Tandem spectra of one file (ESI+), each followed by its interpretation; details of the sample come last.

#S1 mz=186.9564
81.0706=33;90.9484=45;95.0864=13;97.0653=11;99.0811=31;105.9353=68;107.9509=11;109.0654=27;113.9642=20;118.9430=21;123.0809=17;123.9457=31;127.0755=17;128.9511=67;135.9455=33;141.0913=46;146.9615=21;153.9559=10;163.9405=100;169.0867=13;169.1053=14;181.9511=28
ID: Reads as inorganic or metal-containing ion. RT = 2.0 min

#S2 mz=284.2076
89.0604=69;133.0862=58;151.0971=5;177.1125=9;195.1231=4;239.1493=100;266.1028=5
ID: [M+NH4]+ of C12H26O6; best candidate, uncertain: 3,6,9,12,15-Pentaoxaheptadecan-1-ol, CCOCCOCCOCCOCCOCCO. Class: Organooxygen compounds. RT = 2.3 min.
Assigned peaks: 239.1493 C10H23O6+ loss of C2H7N | 195.1231 C8H19O5+ loss of C4H11NO | 151.0971 C6H15O4+ loss of C6H15NO2 | 133.0862 C6H13O3+ loss of C6H17NO3 | 89.0604 C4H9O2+ loss of C8H21NO4
Ranked candidates for C12H26O6 [M+NH4]+: 54% 3,6,9,12,15-Pentaoxaheptadecan-1-ol, CCOCCOCCOCCOCCOCCO | 46% other

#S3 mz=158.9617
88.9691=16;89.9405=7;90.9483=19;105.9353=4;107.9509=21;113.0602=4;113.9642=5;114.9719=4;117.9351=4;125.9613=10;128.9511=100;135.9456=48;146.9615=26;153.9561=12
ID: Reads as inorganic or metal-containing ion. RT = 2.3 min

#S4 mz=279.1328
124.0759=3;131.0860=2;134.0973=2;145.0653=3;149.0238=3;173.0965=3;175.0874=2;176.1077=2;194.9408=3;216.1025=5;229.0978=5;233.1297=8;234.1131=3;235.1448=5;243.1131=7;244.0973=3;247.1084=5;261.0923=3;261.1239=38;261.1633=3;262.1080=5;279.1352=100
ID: Tentative composition C14H19N2O4+. RT = 2.4 min.
Assigned peaks: 279.1352 precursor | 262.1080 C14H16NO4+ loss of NH3 | 261.1239 C14H17N2O3+ loss of H2O | 247.1084 C13H15N2O3+ loss of CH4O | 244.0973 C14H14NO3+ loss of H2O + NH3 | 243.1131 C14H15N2O2+ loss of 2 H2O | 235.1448 C13H19N2O2+ loss of CO2 | 234.1131 C13H16NO3+ loss of CH3NO | 233.1297 C13H17N2O2+ loss of CH2O2 | 229.0978 C13H13N2O2+ loss of CH6O2 | 216.1025 C13H14NO2+ loss of CH5NO2 | 176.1077 C11H14NO+ loss of C3H5NO3 | 175.0874 C10H11N2O+ loss of C4H8O3 | 173.0965 C12H13O+ loss of C2H6N2O3 | 149.0238 C8H5O3+ loss of C6H14N2O | 145.0653 C10H9O+ loss of C4H10N2O3 | 134.0973 C9H12N+ loss of C5H7NO4 | 131.0860 C10H11+ loss of C4H8N2O4 | 124.0759 C7H10NO+ loss of C7H9NO3

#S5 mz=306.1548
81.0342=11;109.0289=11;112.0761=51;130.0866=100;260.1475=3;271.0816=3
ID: Tentative composition C13H24NO7+. This scan alone may not settle the call. RT = 2.4 min.
Assigned peaks: 109.0289 C6H5O2+ loss of C7H19NO5 | 81.0342 C5H5O+

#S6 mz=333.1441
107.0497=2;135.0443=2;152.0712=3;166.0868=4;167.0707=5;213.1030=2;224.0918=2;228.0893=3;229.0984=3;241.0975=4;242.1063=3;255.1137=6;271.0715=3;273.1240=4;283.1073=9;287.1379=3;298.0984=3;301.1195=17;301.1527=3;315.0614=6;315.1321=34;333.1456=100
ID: Ion formula C17H21N2O5+; adduct and structure open. This scan alone may not settle the call. RT = 2.4 min

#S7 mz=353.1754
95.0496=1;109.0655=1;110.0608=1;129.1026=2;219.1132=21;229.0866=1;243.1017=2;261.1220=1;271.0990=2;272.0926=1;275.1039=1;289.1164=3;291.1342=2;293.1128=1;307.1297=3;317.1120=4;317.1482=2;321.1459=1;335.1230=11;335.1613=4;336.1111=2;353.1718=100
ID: Reads as calcium adduct ion (CaC14H30N2O4Na+). RT = 2.5 min

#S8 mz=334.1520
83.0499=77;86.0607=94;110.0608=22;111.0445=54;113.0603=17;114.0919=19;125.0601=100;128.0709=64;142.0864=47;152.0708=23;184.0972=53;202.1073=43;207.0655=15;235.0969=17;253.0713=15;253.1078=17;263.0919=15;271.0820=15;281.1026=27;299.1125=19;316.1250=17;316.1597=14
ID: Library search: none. No confident formula. Small ions: 128.0709 C6H10NO2+, 125.0601 C7H9O2+, 114.0919 C6H12NO+, 113.0603 C6H9O2+, 111.0445 C6H7O2+, 110.0608 C6H8NO+, 86.0607 C4H8NO+, 83.0499 C5H7O+. RT = 2.5 min

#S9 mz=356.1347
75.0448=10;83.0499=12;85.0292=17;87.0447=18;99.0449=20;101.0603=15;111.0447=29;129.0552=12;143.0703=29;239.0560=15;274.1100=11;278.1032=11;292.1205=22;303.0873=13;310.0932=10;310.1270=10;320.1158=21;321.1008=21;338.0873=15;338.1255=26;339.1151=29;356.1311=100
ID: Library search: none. No confident formula. Losses from the precursor: H2O to 338.1255, 2 H2O to 320.1158, C2H6O to 310.0932, CH2O2 + H2O to 292.1205. Small ions: 129.0552 C6H9O3+, 111.0447 C6H7O2+, 101.0603 C5H9O2+, 99.0449 C5H7O2+, 87.0447 C4H7O2+, 85.0292 C4H5O2+, 83.0499 C5H7O+, 75.0448 C3H7O2+. RT = 2.5 min

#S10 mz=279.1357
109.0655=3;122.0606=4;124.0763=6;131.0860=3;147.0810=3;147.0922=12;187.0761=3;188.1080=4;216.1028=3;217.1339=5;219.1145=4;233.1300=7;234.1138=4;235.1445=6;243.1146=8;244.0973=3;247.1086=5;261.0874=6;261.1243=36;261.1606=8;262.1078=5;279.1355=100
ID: Ion C14H19N2O4+, likely [M+H]+ of C14H18N2O4; structure open. RT = 2.5 min.
Assigned peaks: 279.1355 precursor | 262.1078 C14H16NO4+ loss of NH3 | 261.1243 C14H17N2O3+ loss of H2O | 247.1086 C13H15N2O3+ loss of CH4O | 244.0973 C14H14NO3+ loss of H2O + NH3 | 243.1146 C14H15N2O2+ loss of 2 H2O | 235.1445 C13H19N2O2+ loss of CO2 | 234.1138 C13H16NO3+ loss of CH3NO | 233.1300 C13H17N2O2+ loss of CH2O2 | 219.1145 C12H15N2O2+ loss of C2H4O2 | 217.1339 C13H17N2O+ loss of CH2O3 | 216.1028 C13H14NO2+ loss of CH5NO2 | 188.1080 C12H14NO+ loss of C2H5NO3 | 187.0761 C12H11O2+ loss of C2H8N2O2 | 147.0922 C9H11N2+ loss of C5H8O4 | 147.0810 C10H11O+ loss of C4H8N2O3 | 131.0860 C10H11+ loss of C4H8N2O4 | 124.0763 C7H10NO+ loss of C7H9NO3 | 122.0606 C7H8NO+ loss of C7H11NO3 | 109.0655 C7H9O+ loss of C7H10N2O3

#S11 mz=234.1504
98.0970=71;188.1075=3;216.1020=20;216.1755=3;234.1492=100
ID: Tentative composition C14H20NO2+. RT = 2.6 min.
Assigned peaks: 234.1492 precursor | 98.0970 C6H12N+ loss of C8H8O2

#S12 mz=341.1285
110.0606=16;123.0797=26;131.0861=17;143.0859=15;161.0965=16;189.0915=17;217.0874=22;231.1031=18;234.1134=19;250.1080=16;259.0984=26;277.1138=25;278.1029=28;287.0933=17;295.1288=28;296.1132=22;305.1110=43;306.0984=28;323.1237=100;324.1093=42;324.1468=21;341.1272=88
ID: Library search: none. No confident formula. Losses from the precursor: CH2O2 + H2O to 277.1138. Small ions: 143.0859 C11H11+, 131.0861 C10H11+, 110.0606 C6H8NO+. RT = 2.6 min

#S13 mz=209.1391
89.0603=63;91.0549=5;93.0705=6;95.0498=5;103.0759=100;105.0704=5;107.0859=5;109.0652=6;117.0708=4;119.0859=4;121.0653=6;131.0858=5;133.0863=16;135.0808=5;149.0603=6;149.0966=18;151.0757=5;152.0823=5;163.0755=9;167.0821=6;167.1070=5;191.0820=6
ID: [M+H]+ of C9H20O5, probably COCCOCCOCCOCCO. Class: Organooxygen compounds. RT = 2.6 min.
Assigned peaks: 133.0863 C6H13O3+ loss of C3H8O2 | 121.0653 C8H9O+ loss of CH12O4 | 119.0859 C9H11+ loss of H10O5 | 109.0652 C7H9O+ loss of C2H12O4 | 107.0859 C8H11+ loss of CH10O5 | 105.0704 C8H9+ loss of CH12O5 | 103.0759 C5H11O2+ from *CCOCCOC | 95.0498 C6H7O+ loss of C3H14O4 | 93.0705 C7H9+ loss of C2H12O5 | 91.0549 C7H7+ loss of C2H14O5 | 89.0603 C4H9O2+ loss of C5H12O3
Ranked candidates for C9H20O5 [M+H]+: 76% COCCOCCOCCOCCO | 24% other

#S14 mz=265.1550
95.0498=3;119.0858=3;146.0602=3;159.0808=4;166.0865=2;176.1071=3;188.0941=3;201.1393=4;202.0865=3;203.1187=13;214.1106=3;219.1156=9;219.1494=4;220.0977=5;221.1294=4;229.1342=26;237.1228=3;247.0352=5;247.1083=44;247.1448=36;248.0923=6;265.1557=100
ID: Ion formula C14H21N2O3+; adduct and structure open. RT = 2.6 min.
Assigned peaks: 265.1557 precursor | 247.1448 C14H19N2O2+ loss of H2O | 229.1342 C14H17N2O+ loss of 2 H2O | 221.1294 C12H17N2O2+ loss of C2H4O | 220.0977 C12H14NO3+ loss of C2H7N | 219.1494 C13H19N2O+ loss of CH2O2 | 203.1187 C12H15N2O+ loss of C2H6O2 | 202.0865 C12H12NO2+ loss of C2H9NO | 201.1393 C13H17N2+ loss of CH2O2 + H2O | 176.1071 C11H14NO+ loss of C3H7NO2 | 166.0865 C9H12NO2+ loss of C5H9NO | 159.0808 C11H11O+ loss of C3H10N2O2 | 146.0602 C9H8NO+ loss of C5H13NO2 | 119.0858 C9H11+ loss of C5H10N2O3 | 95.0498 C6H7O+ loss of C8H14N2O2

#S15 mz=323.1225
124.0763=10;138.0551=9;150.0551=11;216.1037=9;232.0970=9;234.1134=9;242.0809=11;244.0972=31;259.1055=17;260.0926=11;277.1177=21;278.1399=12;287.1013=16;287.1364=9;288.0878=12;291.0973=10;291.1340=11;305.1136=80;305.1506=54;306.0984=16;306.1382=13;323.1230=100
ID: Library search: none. No confident formula. Losses from the precursor: H2O to 305.1136, CH4O to 291.0973, 2 H2O to 287.1013, CH2O2 to 277.1177. Small ions: 124.0763 C7H10NO+. RT = 2.6 min

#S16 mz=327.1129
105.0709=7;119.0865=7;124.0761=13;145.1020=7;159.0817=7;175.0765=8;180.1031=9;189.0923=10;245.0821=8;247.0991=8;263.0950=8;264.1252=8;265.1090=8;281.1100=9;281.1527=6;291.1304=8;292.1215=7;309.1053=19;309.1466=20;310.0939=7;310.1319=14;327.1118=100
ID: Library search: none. No confident formula. Small ions: 145.1020 C11H13+, 124.0761 C7H10NO+, 119.0865 C9H11+, 105.0709 C8H9+. RT = 2.6 min

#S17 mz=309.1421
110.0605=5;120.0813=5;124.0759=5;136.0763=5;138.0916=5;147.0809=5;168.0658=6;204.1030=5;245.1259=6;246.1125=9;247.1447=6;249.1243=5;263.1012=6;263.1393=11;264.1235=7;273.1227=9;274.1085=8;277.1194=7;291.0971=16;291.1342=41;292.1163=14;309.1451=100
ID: Reads as metal adduct ion. RT = 2.7 min

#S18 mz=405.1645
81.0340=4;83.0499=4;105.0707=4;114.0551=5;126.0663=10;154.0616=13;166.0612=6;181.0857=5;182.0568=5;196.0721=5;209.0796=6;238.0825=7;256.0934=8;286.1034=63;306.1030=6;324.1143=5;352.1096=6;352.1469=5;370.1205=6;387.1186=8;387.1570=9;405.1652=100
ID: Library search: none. No confident formula. Small ions: 166.0612 C7H8N3O2+, 154.0616 C6H8N3O2+, 126.0663 C5H8N3O+, 114.0551 C5H8NO2+, 105.0707 C8H9+, 83.0499 C5H7O+, 81.0340 C5H5O+. RT = 2.7 min

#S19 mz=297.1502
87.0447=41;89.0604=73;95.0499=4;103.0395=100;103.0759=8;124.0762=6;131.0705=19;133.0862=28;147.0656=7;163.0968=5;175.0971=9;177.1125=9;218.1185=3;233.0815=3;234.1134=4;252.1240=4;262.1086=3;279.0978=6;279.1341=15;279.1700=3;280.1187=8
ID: Reads as magnesium adduct ion (MgC10H24N3O4Na+). RT = 2.7 min

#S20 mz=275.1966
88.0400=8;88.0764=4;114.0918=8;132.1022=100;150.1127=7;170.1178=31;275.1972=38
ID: [M+H]+ of C13H26N2O4; best candidate, uncertain: 2-[bis(2-hydroxyethyl)amino]ethyl N-cyclohexylcarbamate, O=C(NC1CCCCC1)OCCN(CCO)CCO. RT = 2.7 min.
Assigned peaks: 275.1972 precursor | 170.1178 C9H16NO2+ loss of C4H11NO2 | 150.1127 C6H16NO3+ loss of C7H11NO | 132.1022 C6H14NO2+ loss of C7H13NO2 | 114.0918 C6H12NO+ loss of C7H15NO3 | 88.0764 C4H10NO+ loss of C9H17NO3 | 88.0400 C3H6NO2+ loss of C10H21NO2
Ranked candidates for C13H26N2O4 [M+H]+: 68% 2-[bis(2-hydroxyethyl)amino]ethyl N-cyclohexylcarbamate, O=C(NC1CCCCC1)OCCN(CCO)CCO | 32% other

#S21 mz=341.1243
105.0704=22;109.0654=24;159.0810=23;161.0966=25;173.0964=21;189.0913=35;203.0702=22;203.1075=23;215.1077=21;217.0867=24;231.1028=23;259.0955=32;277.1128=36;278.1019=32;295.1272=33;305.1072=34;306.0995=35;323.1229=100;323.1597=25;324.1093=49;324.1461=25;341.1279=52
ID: Ion C16H21O8+, likely [M+H]+ of C16H20O8; structure open. This scan alone may not settle the call. RT = 2.7 min.
Assigned peaks: 341.1279 precursor | 231.1028 C14H15O3+ loss of C2H6O5 | 217.0867 C13H13O3+ loss of C3H8O5 | 215.1077 C14H15O2+ loss of C2H6O6 | 203.1075 C13H15O2+ loss of C3H6O6 | 203.0702 C12H11O3+ loss of C4H10O5 | 189.0913 C12H13O2+ loss of C4H8O6 | 173.0964 C12H13O+ loss of C4H8O7 | 161.0966 C11H13O+ loss of C5H8O7 | 159.0810 C11H11O+ loss of C5H10O7 | 109.0654 C7H9O+ | 105.0704 C8H9+

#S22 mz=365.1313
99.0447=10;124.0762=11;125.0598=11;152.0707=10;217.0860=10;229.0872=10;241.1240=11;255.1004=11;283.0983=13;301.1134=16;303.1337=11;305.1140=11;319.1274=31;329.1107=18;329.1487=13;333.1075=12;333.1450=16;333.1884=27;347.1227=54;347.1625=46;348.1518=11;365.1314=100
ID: Tentative composition C18H19F2N2O4+. RT = 2.7 min.
Assigned peaks: 365.1314 precursor | 347.1227 C18H17F2N2O3+ loss of H2O | 329.1107 C18H15F2N2O2+ loss of 2 H2O | 319.1274 C17H17F2N2O2+ loss of CH2O2 | 301.1134 C14H17F2NO4+• | 283.0983 C17H15O4+ loss of CH4F2N2 | 217.0860 C13H13O3+ loss of C5H6F2N2O | 152.0707 C8H10NO2+ | 125.0598 C7H9O2+ | 124.0762 C7H10NO+ | 99.0447 C5H7O2+

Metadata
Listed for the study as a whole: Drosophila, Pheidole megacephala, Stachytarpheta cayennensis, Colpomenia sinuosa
Mass spectrometer: Q Exactive
Material: seawater dissolved organic matter
Latitude and longitude as deposited: 21.64 N, 158.07 W
Method: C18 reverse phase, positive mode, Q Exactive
Extract: methanol (100%)
Dataset: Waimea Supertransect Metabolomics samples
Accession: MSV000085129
